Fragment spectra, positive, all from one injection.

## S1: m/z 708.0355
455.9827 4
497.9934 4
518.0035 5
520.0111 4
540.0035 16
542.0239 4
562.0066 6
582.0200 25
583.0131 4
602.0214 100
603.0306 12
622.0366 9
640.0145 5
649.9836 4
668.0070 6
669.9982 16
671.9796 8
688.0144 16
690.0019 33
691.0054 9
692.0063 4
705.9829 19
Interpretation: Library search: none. Candidate ion formulas, none certain: C27H18NO22+, score 0.08. tR 1.0 min.

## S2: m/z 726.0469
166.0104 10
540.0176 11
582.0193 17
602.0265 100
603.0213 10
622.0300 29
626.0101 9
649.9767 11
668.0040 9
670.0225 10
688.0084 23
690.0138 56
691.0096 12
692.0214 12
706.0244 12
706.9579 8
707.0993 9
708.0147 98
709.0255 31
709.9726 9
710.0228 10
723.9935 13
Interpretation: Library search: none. Formula: undetermined. Precursor loses NH3 to 709.0255, H2O + NH3 to 691.0096. tR 1.0 min.

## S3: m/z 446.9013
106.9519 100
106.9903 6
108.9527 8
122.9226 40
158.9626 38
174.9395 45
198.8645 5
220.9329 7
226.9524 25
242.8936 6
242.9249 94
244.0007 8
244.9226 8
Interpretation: Reads as inorganic or metal-containing ion. tR 1.1 min.

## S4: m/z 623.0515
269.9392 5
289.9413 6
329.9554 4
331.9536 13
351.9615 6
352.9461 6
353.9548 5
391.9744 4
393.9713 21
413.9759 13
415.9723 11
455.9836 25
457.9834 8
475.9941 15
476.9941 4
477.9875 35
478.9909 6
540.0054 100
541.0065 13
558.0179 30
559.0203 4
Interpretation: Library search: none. Candidate ion formulas, none certain: C17H25N2O19P2+, score 0.09. tR 1.4 min.

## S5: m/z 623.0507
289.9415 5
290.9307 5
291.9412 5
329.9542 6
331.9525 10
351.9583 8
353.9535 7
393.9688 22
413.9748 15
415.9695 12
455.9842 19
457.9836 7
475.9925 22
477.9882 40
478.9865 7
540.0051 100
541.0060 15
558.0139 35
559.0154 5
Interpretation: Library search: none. Candidate ion formulas, none certain: C17H25N2O19P2+, score 0.10. tR 2.1 min.

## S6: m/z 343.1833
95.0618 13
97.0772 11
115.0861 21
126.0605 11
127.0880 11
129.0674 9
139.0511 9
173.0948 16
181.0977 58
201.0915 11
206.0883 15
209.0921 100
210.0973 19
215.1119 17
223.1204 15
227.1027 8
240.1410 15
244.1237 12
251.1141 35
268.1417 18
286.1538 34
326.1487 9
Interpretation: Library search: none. Formula: undetermined. Small ions: 115.0861 C5H11N2O+, 97.0772 C5H9N2+, 95.0618 C5H7N2+. tR 2.3 min.

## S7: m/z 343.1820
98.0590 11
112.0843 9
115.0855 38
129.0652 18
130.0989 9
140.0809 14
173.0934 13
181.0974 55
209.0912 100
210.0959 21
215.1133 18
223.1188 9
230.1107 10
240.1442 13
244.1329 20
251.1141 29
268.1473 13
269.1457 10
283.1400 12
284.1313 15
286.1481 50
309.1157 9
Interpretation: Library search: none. Formula: undetermined. Precursor loses C2H5NO2 to 268.1473. Small ions: 115.0855 C5H11N2O+. tR 2.3 min.

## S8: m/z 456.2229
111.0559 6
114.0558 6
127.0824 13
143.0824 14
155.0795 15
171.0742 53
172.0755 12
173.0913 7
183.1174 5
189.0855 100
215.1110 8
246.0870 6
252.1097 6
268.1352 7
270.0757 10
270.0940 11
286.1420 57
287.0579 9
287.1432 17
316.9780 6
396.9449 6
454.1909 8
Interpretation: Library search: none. Formula: undetermined. Small ions: 114.0558 C5H8NO2+, 111.0559 C5H7N2O+. tR 4.6 min.

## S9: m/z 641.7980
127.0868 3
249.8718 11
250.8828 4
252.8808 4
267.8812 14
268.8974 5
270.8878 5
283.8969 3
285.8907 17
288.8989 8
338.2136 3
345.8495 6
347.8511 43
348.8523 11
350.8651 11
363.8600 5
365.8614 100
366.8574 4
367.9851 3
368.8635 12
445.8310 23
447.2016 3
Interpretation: Reads as inorganic or metal-containing ion. tR 5.2 min.

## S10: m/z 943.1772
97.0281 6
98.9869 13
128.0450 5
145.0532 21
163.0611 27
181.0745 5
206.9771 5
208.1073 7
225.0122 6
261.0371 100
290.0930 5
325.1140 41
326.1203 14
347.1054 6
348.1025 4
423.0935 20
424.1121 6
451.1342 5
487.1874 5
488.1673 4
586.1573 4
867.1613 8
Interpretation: Ion formula probably C42H39O25+. tR 7.2 min.
Fragment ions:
m/z 97.0281 C5H5O2+
m/z 163.0611 C6H11O5+
m/z 206.9771 C5H3O9+
m/z 261.0371 C13H9O6+
m/z 325.1140 C12H21O10+
m/z 347.1054 C25H15O2+
m/z 487.1874 C33H27O4+
m/z 867.1613 C40H35O22+ (C2H4O3 lost)

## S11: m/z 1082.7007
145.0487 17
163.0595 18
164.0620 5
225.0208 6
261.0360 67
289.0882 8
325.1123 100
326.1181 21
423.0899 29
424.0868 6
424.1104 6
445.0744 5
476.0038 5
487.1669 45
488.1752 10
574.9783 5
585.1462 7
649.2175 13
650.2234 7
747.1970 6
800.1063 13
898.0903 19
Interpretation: Ion formula probably C58H100NO17+. tR 7.2 min.
Fragment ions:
m/z 145.0487 C6H9O4+
m/z 163.0595 C6H11O5+
m/z 325.1123 C12H21O10+
m/z 424.0868 C18H18NO11+
m/z 650.2234 C27H40NO17+

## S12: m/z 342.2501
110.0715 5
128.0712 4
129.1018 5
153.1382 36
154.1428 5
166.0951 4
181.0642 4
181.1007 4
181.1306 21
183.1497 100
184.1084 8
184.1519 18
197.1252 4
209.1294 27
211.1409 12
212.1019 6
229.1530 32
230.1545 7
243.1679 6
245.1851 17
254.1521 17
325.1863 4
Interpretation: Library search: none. Formula: undetermined. tR 8.7 min.

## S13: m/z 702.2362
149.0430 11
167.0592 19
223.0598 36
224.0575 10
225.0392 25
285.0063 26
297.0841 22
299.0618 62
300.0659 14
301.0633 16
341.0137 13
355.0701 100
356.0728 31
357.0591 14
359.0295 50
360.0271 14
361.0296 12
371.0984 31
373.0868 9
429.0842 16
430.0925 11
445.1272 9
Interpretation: Reads as siloxane background ion. tR 11.9 min.

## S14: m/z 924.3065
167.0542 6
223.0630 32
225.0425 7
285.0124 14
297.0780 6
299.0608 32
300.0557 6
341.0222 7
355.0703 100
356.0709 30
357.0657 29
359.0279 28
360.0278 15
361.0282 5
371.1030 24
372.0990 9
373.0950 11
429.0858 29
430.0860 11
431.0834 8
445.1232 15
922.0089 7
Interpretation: Reads as siloxane background ion. tR 11.9 min.

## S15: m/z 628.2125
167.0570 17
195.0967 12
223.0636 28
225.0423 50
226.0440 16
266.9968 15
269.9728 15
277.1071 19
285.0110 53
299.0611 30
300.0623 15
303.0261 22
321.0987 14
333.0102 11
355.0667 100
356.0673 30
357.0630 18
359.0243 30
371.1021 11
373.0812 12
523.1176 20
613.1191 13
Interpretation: Reads as siloxane background ion. A better scan would help confirm this. tR 12.3 min.

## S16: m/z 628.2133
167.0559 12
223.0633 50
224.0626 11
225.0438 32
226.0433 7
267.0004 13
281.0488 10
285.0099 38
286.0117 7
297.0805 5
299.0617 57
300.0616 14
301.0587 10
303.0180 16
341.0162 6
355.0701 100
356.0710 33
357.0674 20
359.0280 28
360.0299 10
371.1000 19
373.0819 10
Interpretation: Reads as siloxane background ion. tR 12.4 min.

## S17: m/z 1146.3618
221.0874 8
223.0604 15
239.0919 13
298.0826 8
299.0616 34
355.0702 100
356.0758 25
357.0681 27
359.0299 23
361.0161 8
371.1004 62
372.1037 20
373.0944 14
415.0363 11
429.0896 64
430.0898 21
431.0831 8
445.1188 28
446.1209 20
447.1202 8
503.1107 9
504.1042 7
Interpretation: Reads as siloxane background ion. tR 12.6 min.

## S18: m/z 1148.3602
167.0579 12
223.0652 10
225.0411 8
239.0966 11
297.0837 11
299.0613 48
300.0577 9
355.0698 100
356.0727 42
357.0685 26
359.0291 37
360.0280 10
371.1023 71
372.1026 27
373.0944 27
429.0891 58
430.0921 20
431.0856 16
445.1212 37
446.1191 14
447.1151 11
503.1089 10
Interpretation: Reads as siloxane background ion. tR 12.7 min.

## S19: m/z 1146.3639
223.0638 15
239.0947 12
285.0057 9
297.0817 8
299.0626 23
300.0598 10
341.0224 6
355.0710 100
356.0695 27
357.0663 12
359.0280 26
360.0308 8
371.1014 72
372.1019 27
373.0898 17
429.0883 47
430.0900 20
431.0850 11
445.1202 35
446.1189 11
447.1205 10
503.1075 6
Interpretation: Reads as siloxane background ion. tR 12.7 min.

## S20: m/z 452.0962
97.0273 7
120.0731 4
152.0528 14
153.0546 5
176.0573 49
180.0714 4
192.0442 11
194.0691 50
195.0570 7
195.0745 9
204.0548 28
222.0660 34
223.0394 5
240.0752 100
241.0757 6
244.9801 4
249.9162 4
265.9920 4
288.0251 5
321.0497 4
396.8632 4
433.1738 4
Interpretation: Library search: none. Formula: undetermined. tR 16.2 min.

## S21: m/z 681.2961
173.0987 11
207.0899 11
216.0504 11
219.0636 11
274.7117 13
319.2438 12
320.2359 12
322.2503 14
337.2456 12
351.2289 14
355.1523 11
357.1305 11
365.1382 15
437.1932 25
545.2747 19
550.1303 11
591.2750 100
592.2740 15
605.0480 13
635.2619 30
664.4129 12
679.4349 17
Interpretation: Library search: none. Formula: undetermined. tR 19.1 min.

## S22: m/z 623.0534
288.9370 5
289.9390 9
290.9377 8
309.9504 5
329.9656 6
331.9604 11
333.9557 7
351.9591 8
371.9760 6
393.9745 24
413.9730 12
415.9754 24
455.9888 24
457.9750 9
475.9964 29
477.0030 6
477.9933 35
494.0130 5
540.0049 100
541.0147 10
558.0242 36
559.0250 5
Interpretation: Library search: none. Candidate ion formulas, none certain: C17H25N2O19P2+, score 0.18. tR 20.4 min.

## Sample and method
Study organism: Colostethus panamansis
MS platform: maXis
Setting: ventral skin
Medium: R2A broth
Extract: ethyl acetate
Dataset: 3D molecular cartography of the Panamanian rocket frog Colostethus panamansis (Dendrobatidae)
